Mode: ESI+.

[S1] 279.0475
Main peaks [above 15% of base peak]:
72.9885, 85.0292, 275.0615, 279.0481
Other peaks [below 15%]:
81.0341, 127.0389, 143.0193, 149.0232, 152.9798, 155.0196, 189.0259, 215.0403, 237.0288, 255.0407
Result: Small ions: 127.0389 C6H7O3+, 81.0341 C5H5O+.
